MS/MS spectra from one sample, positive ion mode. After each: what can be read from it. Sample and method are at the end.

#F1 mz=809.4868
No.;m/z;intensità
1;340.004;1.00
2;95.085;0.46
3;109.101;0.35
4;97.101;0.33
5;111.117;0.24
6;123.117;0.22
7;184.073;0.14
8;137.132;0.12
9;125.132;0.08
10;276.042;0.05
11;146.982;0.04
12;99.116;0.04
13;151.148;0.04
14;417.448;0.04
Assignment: Low-mass fragments fit 109.101 C8H13+, 97.101 C7H13+, 95.085 C7H11+. Observed at 4041 s.

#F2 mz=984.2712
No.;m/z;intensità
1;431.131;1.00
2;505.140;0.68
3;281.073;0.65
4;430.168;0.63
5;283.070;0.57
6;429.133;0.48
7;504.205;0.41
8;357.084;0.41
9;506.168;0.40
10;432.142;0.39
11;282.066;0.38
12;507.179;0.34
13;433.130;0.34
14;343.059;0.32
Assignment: Likely siloxane background ion. This scan alone may not settle the call. (p = 0.93). Observed at 4043 s.

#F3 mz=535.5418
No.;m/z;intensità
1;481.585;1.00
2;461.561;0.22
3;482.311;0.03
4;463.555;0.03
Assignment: Likely inorganic or metal-containing ion. This scan alone may not settle the call. (p = 0.78). Observed at 4050 s.

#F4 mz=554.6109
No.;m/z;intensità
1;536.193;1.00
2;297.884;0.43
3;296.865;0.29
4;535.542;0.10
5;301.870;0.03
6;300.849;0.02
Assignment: Likely inorganic or metal-containing ion. (p = 0.65). Observed at 4055 s.

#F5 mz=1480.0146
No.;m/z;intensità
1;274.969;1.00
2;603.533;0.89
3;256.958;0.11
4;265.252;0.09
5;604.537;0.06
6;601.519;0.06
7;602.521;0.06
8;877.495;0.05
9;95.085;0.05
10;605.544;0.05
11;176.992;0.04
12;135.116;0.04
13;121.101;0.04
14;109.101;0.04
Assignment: Likely formula C81H150O17P2 ([M+Na]+, ion C81H150NaO17P2+). Class: Glycerophospholipids. (p = 0.74). Observed at 4062 s.

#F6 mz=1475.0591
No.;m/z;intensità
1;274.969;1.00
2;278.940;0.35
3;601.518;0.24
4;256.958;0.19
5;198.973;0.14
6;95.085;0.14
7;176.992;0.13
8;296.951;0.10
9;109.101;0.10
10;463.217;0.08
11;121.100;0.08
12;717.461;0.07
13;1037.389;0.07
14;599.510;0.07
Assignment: Ion formula probably C81H154NO17P2+. (p = 0.74). Observed at 4067 s.

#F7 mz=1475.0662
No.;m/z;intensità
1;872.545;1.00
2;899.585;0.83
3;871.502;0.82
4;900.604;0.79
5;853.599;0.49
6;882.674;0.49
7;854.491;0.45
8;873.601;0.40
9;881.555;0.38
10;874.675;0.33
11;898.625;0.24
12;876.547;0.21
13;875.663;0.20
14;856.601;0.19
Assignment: Ion formula probably C81H154NO17P2+. This scan alone may not settle the call. Much of the strong signal is not assigned to this ion. Observed at 4068 s.

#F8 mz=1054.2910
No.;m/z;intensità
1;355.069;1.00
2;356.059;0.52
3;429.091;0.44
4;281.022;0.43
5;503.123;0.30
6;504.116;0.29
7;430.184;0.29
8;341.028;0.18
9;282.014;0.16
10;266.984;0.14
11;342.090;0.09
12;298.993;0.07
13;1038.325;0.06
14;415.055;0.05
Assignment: Likely siloxane background ion. This scan alone may not settle the call. (p = 0.93). Observed at 4089 s.

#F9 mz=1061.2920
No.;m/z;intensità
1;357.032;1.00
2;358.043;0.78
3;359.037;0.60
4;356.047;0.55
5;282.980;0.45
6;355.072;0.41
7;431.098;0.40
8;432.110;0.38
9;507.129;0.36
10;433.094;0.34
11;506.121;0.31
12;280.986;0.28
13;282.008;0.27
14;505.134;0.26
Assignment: Likely siloxane background ion. This scan alone may not settle the call. (p = 0.93). Observed at 4097 s.

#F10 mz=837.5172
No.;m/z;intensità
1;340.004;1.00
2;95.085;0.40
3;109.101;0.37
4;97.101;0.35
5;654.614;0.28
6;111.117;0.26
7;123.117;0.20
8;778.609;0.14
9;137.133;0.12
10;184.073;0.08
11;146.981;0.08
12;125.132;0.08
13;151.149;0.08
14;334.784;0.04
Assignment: Low-mass fragments fit 109.101 C8H13+, 97.101 C7H13+, 95.085 C7H11+. Observed at 4114 s.

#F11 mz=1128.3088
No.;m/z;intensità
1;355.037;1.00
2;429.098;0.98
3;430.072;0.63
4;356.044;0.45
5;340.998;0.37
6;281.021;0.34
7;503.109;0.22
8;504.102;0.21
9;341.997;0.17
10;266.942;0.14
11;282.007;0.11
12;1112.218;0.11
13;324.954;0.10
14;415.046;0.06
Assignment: Likely siloxane background ion. This scan alone may not settle the call. (p = 0.93). Observed at 4128 s.

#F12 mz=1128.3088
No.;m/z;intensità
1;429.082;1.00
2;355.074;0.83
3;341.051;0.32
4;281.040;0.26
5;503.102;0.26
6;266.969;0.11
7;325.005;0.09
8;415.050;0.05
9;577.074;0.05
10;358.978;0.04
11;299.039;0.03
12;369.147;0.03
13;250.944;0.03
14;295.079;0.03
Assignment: Likely siloxane background ion. This scan alone may not settle the call. (p = 0.93). Observed at 4129 s.

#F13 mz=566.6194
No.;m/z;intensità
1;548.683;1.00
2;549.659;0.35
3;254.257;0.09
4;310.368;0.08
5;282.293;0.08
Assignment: Composition C38H80NO+; not identified further. This scan alone may not settle the call. Observed at 4142 s.

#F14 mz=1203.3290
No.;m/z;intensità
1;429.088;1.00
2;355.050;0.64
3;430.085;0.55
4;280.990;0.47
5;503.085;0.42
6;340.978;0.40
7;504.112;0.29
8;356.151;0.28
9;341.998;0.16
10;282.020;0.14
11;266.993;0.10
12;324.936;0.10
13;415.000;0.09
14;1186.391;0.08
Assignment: Likely siloxane background ion. This scan alone may not settle the call. (p = 0.93). Observed at 4165 s.

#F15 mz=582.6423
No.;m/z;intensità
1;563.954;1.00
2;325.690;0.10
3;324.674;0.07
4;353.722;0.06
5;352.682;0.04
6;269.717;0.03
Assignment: Likely inorganic or metal-containing ion. (p = 0.65). Observed at 4172 s.

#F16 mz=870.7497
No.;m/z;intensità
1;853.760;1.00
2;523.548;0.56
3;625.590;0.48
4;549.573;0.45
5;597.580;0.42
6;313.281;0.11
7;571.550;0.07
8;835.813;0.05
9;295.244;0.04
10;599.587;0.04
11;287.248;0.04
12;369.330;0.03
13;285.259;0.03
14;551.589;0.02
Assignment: Ion formula probably C55H100NO6+. Observed at 4174 s.

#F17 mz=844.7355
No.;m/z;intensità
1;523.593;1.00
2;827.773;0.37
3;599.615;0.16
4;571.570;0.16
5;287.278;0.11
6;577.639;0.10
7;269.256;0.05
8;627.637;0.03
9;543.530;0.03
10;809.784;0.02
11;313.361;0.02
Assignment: Composition C53H98NO6+; not identified further. This scan alone may not settle the call. Observed at 4176 s.

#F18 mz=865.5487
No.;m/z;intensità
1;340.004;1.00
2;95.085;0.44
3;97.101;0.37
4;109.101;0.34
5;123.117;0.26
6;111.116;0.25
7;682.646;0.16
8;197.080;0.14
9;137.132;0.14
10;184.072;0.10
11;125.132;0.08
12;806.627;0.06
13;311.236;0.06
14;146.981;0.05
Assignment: Low-mass fragments fit 109.101 C8H13+, 97.101 C7H13+, 95.085 C7H11+. Observed at 4181 s.

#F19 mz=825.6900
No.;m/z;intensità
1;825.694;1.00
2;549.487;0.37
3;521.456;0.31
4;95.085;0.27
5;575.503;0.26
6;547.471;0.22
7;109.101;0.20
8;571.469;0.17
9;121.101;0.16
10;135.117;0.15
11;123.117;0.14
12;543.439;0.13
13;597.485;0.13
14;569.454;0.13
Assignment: Likely formula C51H94O6 ([M+Na]+, ion C51H94NaO6+). (p = 0.89). Observed at 4186 s.

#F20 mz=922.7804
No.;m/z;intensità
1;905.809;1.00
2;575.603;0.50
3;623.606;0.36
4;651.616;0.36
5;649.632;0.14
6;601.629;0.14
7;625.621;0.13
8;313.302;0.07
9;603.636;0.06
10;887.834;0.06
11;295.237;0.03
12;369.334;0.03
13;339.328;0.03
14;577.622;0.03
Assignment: Ion formula probably C59H104NO6+. Observed at 4189 s.

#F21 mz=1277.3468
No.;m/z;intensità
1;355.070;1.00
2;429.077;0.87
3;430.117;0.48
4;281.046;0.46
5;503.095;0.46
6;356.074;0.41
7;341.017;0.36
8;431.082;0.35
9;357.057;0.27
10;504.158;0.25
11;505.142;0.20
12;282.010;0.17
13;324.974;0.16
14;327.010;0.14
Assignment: Likely siloxane background ion. This scan alone may not settle the call. (p = 0.93). Observed at 4195 s.

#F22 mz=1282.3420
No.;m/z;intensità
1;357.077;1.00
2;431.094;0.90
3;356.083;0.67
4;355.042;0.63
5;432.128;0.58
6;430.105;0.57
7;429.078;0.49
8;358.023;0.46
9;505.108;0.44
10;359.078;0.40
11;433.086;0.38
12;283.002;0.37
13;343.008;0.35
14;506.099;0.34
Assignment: Likely siloxane background ion. This scan alone may not settle the call. (p = 0.93). Observed at 4198 s.

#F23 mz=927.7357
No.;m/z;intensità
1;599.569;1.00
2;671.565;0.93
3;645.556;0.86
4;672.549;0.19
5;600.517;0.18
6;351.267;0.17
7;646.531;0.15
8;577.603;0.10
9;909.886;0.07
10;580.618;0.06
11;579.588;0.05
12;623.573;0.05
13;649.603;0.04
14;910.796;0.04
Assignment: Composition C59H100NaO6+; not identified further. This scan alone may not settle the call. Observed at 4212 s.

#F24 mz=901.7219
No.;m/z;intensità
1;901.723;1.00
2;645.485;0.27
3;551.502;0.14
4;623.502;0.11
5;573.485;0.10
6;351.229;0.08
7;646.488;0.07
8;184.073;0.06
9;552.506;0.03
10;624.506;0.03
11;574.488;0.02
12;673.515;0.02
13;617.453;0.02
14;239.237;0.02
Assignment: Ion formula probably C57H98NaO6+. Observed at 4212 s.

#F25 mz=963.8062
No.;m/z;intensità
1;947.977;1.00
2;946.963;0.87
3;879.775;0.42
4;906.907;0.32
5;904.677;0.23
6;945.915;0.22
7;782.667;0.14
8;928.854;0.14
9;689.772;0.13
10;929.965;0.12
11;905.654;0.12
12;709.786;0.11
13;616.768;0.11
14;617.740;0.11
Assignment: Ion formula probably C61H107N2O6+. This ion alone may not settle the call. Observed at 4217 s.

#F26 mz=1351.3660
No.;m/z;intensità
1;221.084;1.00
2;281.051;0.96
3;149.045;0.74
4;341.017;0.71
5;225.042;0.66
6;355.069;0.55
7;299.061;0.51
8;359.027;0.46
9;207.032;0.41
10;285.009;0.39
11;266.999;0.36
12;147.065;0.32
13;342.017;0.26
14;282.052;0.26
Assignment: Low-mass fragments fit 149.045 C5H9O5+, 147.065 C6H11O4+. Observed at 4220 s.

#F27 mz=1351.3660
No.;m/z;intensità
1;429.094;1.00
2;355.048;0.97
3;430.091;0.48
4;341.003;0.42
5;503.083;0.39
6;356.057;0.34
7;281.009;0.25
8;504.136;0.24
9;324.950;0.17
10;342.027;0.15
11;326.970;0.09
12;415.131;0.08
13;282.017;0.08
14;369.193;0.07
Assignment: Likely siloxane background ion. This scan alone may not settle the call. (p = 0.93). Observed at 4220 s.

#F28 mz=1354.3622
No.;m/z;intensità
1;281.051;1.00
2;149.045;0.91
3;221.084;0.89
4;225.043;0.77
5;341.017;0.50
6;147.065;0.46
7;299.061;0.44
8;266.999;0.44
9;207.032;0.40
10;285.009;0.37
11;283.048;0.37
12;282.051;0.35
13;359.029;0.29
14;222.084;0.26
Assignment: Low-mass fragments fit 149.045 C5H9O5+, 147.065 C6H11O4+. Observed at 4221 s.

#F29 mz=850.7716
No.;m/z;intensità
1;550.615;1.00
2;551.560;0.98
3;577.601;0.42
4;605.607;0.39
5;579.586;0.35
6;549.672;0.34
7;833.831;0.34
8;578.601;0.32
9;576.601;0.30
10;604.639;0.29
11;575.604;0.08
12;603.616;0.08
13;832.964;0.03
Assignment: Ion formula probably C53H102NO6+. The selected precursor is its M+2 isotope peak. Observed at 4226 s.

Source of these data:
Species: Homo sapiens
Acquired on: LTQ Orbitrap Velos
Time: 12 hours
Method: lipidomics, positive mode
Material: Calu-3 2B4 cells
Treatment: MERS-CoV expressing RFP infection
Data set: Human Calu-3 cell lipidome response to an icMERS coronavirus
